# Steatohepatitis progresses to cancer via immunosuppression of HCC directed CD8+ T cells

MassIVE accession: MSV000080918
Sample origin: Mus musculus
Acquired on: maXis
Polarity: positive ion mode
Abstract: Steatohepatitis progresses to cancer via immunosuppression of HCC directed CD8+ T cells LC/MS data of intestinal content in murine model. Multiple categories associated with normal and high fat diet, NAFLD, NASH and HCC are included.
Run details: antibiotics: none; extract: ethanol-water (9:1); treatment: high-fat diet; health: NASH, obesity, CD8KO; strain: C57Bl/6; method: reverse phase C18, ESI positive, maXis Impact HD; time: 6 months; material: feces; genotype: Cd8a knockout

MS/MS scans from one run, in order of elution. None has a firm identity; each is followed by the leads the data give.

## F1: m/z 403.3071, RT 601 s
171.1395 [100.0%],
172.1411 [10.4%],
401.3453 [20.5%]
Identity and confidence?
Likely formula C22H42O6 ([M+H]+, ion C22H43O6+). A better scan would help confirm this. (p = 0.74).
Peaks:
171.1395 C10H19O2+

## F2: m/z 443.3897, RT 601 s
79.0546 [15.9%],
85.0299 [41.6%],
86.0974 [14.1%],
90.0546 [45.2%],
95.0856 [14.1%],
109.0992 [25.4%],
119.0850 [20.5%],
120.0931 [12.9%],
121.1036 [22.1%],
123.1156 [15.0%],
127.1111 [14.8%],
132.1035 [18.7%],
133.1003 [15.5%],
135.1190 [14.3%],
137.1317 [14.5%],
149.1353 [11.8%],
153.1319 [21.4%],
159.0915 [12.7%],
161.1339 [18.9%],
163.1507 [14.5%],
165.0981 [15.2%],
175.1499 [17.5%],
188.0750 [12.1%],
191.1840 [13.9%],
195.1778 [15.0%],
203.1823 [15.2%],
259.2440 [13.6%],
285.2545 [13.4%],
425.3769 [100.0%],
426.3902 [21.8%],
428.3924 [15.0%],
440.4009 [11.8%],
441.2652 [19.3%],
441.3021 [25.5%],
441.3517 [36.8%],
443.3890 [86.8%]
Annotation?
Losses from the precursor: H2O to 425.3769. Small ions: 161.1339 C12H17+, 159.0915 C10H11N2+, 95.0856 C7H11+, 90.0546 C3H8NO2+, 86.0974 C5H12N+, 79.0546 C6H7+.

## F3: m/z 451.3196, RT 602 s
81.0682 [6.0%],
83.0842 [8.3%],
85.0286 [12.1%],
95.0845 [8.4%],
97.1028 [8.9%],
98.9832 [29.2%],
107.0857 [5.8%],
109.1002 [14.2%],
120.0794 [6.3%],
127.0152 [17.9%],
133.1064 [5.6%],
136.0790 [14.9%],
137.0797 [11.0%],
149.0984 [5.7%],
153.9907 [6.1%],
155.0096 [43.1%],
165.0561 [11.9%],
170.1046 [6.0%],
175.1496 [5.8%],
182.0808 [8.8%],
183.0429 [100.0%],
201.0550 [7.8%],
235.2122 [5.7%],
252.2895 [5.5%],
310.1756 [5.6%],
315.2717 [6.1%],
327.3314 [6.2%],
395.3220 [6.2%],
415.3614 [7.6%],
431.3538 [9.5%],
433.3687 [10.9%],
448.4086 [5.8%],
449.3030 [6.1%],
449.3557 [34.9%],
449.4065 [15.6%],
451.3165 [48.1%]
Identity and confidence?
Tentatively the lipid LPA O-20:1 (C23H47O6P, [M+H]+). (p = 0.58).
Peaks:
85.0286 C4H5O2+
98.9832 H4O4P+
107.0857 C8H11+
127.0152 C2H8O4P+
155.0096 C3H8O5P+
165.0561 C9H9O3+
175.1496 C13H19+
183.0429 C5H12O5P+
451.3165 C23H48O6P+ (precursor)

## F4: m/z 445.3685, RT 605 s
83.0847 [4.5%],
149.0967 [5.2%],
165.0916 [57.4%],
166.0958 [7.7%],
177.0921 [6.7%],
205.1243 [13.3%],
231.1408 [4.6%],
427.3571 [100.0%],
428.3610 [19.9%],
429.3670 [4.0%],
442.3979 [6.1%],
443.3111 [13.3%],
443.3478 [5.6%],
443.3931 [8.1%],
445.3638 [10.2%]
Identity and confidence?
Likely formula C29H48O3 ([M+H]+, ion C29H49O3+). Class: Prenol lipids. (p = 0.82).
Peaks:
83.0847 C6H11+
149.0967 C10H13O+
165.0916 C10H13O2+
177.0921 C11H13O2+
205.1243 C13H17O2+
427.3571 C29H47O2+ (H2O lost)
445.3638 C29H49O3+ (precursor)
Candidates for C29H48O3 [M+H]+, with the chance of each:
Cc1c(C)c2c(c(C)c1O)CC(=O)C(C)(CCCC(C)CCCC(C)CCCC(C)C)O2 4%
Cc1c(C)c2c(c(C)c1O)CCC(C)(CCCC(C)CCCC(C)CCCC(C)C=O)O2 (in silico) 3%
Cc1c(C)c2c(c(C)c1O)CCC(C)(CCCC(C)CCCC(C)CCCC1(C)CO1)O2 (in silico) 3%
other 90%

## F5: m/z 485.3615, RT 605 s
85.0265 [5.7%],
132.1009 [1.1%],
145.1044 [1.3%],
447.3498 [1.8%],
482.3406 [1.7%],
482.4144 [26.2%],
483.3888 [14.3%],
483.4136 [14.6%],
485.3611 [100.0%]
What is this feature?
Best ion formula, uncertain: C31H49O4+. A better scan would help confirm this.

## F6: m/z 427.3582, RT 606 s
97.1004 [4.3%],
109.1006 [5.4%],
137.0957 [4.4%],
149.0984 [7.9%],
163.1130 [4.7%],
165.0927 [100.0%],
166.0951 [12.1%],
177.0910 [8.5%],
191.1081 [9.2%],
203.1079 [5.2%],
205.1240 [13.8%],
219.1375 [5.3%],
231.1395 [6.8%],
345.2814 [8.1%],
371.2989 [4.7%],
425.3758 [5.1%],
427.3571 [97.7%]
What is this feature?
Ion formula C29H47O2+; adduct and structure open. A better scan would help confirm this. Some main peaks are unassigned, so the spectrum may be mixed.

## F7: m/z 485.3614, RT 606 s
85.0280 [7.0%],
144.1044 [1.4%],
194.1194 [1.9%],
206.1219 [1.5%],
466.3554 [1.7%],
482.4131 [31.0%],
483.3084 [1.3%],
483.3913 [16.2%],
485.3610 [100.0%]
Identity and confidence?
Best ion formula, uncertain: C31H49O4+. A better scan would help confirm this.

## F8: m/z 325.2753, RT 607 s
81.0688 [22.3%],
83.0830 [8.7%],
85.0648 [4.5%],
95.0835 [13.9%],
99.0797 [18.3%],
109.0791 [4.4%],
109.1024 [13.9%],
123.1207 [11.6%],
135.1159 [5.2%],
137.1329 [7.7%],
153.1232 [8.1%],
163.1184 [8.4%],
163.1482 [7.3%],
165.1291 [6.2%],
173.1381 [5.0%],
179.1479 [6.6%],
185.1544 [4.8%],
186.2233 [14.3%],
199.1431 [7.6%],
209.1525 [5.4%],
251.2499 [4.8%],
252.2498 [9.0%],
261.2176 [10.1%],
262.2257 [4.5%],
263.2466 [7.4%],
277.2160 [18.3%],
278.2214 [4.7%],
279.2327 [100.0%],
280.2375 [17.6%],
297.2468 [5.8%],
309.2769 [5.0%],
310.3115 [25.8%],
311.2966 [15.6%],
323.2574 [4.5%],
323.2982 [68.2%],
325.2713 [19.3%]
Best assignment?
Likely formula C20H36O3 ([M+H]+, ion C20H37O3+).
